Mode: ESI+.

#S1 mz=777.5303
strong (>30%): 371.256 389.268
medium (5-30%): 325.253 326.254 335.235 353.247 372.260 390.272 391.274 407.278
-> Ion formula probably C48H73O8+. Class: Steroids and steroid derivatives. (p = 0.89). tR 5.1 min.
Peak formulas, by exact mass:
m/z 325.253 C23H33O+
m/z 335.235 C24H31O+
m/z 353.247 C24H33O2+
m/z 371.256 C24H35O3+
m/z 389.268 C24H37O4+
m/z 407.278 C24H39O5+

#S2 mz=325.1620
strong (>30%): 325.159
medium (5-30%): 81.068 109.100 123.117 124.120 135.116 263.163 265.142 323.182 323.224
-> By mass alone: 123.117 C9H15+. tR 5.0 min.

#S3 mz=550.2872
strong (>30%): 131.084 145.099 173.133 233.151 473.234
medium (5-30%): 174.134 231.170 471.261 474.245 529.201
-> Ion formula probably C25H44NO12+. A better scan would help confirm this. tR 5.1 min.

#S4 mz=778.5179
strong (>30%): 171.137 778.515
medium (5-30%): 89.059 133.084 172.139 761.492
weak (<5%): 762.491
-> [M+NH4]+ of C36H72O16, probably CCCCCCCC(=O)OCCOCCOCCOCCOCCOCCOCCOCCOCCOCCOCCOCCOCCOCCO. Class: Fatty Acyls. (p = 0.72). tR 5.0 min.
Candidates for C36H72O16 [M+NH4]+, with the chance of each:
CCCCCCCC(=O)OCCOCCOCCOCCOCCOCCOCCOCCOCCOCCOCCOCCOCCOCCO: 72%
CCCCC(CC)C(=O)OCCOCCOCCOCCOCCOCCOCCOCCOCCOCCOCCOCCOCCOCCO: 4%
something else: 24%
Peak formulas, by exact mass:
m/z 171.137 C10H19O2+ (piece *CCOC(=O)CCCCCCC)
m/z 761.492 C36H73O16+ loss of NH3
m/z 778.515 C36H76NO16+ (precursor)

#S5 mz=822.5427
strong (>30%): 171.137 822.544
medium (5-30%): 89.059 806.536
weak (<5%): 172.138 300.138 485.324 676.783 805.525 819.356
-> Tentatively CCCCCCCC(=O)OCCOCCOCCOCCOCCOCCOCCOCCOCCOCCOCCOCCOCCOCCOCCO (C38H76O17, [M+NH4]+). Class: Fatty Acyls. A better scan would help confirm this. (p = 0.69). tR 5.1 min.
Candidates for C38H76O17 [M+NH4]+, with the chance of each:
CCCCCCCC(=O)OCCOCCOCCOCCOCCOCCOCCOCCOCCOCCOCCOCCOCCOCCOCCO: 69%
CCCCC(CC)C(=O)OCCOCCOCCOCCOCCOCCOCCOCCOCCOCCOCCOCCOCCOCCOCCO: 3%
something else: 28%
Peak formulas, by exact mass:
m/z 89.059 C4H9O2+
m/z 171.137 C10H19O2+
m/z 300.138 C21H18NO+
m/z 822.544 C38H80NO17+ (precursor)

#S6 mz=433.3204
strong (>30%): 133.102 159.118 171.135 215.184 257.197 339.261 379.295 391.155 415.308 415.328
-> Precursor loses H2O to 415.308. By mass alone: 133.102 C10H13+. tR 5.1 min.

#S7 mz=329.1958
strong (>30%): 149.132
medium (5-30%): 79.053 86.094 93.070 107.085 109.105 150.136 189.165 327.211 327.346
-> Ion formula probably C17H29O6+. (p = 0.82). tR 5.2 min.
Peak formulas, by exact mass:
m/z 93.070 C7H9+
m/z 107.085 C8H11+
m/z 149.132 C11H17+
m/z 189.165 C14H21+

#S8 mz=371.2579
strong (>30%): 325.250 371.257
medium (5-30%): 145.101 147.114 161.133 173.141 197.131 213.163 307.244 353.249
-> The ion is C24H35O3+. A better scan would help confirm this. (p = 0.96). tR 5.1 min.
Peak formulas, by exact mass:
m/z 145.101 C11H13+
m/z 161.133 C12H17+
m/z 197.131 C15H17+
m/z 213.163 C16H21+
m/z 325.250 C23H33O+ loss of CH2O2
m/z 353.249 C24H33O2+ loss of H2O
m/z 371.257 C24H35O3+ (precursor)

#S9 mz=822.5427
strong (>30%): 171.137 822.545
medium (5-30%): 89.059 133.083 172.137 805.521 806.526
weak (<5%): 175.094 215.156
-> [M+NH4]+ of C38H76O17, probably CCCCCCCC(=O)OCCOCCOCCOCCOCCOCCOCCOCCOCCOCCOCCOCCOCCOCCOCCO. Class: Fatty Acyls. (p = 0.71). tR 5.0 min.
Candidates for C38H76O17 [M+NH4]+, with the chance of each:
CCCCCCCC(=O)OCCOCCOCCOCCOCCOCCOCCOCCOCCOCCOCCOCCOCCOCCOCCO: 71%
CCCCC(CC)C(=O)OCCOCCOCCOCCOCCOCCOCCOCCOCCOCCOCCOCCOCCOCCOCCO: 4%
something else: 25%
Peak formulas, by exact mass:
m/z 89.059 C4H9O2+ (piece *CCOCCO)
m/z 171.137 C10H19O2+ (piece *CCOC(=O)CCCCCCC)
m/z 822.545 C38H80NO17+ (precursor)

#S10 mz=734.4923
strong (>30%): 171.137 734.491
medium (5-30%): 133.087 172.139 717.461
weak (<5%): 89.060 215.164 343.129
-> [M+NH4]+ of C34H68O15, probably CCCCCCCC(=O)OCCOCCOCCOCCOCCOCCOCCOCCOCCOCCOCCOCCOCCO. Class: Fatty Acyls. (p = 0.74). tR 5.0 min.
Candidates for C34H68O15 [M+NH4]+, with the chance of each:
CCCCCCCC(=O)OCCOCCOCCOCCOCCOCCOCCOCCOCCOCCOCCOCCOCCO: 74%
CCCCC(CC)C(=O)OCCOCCOCCOCCOCCOCCOCCOCCOCCOCCOCCOCCOCCO: 4%
something else: 22%
Peak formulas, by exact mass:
m/z 89.060 C4H9O2+ (piece *CCOCCO)
m/z 171.137 C10H19O2+ (piece *CCOC(=O)CCCCCCC)
m/z 717.461 C34H69O15+ loss of NH3
m/z 734.491 C34H72NO15+ (precursor)

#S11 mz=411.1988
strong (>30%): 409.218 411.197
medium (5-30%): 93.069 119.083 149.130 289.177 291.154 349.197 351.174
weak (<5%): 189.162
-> The ion is C19H32NaO8+. A better scan would help confirm this. tR 5.2 min.

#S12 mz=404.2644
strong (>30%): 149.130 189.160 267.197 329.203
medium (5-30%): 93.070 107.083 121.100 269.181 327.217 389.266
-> Ion formula probably C20H38NO7+. A better scan would help confirm this. Some main peaks are unassigned, so the spectrum may be mixed. tR 5.2 min.

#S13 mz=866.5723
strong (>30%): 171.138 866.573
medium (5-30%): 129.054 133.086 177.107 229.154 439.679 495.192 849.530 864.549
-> Tentatively CCCCCCCC(=O)OCCOCCOCCOCCOCCOCCOCCOCCOCCOCCOCCOCCOCCOCCOCCOCCO (C40H80O18, [M+NH4]+). A better scan would help confirm this. (p = 0.62). tR 5.0 min.
Candidates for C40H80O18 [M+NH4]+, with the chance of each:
CCCCCCCC(=O)OCCOCCOCCOCCOCCOCCOCCOCCOCCOCCOCCOCCOCCOCCOCCOCCO: 62%
something else: 38%
Peak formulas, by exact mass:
m/z 129.054 C6H9O3+
m/z 133.086 C6H13O3+
m/z 171.138 C10H19O2+
m/z 495.192 C17H35O16+
m/z 866.573 C40H84NO18+ (precursor)

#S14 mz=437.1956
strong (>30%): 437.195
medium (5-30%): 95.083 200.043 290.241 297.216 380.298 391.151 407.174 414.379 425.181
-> Ion formula probably C24H30NaO6+. A better scan would help confirm this. tR 5.2 min.

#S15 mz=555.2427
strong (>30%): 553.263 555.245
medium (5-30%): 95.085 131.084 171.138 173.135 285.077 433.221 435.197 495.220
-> Precursor loses C2H4O2 to 495.220. By mass alone: 171.138 C10H19O2+, 95.085 C7H11+. tR 5.1 min.

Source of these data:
Source: Homo sapiens
Mass spectrometer: maXis impact HD
Study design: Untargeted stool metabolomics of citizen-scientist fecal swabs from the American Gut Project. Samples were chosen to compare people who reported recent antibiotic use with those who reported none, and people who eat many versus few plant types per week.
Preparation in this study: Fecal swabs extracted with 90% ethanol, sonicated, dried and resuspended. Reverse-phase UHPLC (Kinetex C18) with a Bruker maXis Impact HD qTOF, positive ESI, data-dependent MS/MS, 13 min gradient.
Material: stool (fecal swab)
Method: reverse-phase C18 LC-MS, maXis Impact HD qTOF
Extract: 90% ethanol-water
Project: American Gut Phase 1 - Metabolomics
Tags: human, stool, fecal, metabolome
MassIVE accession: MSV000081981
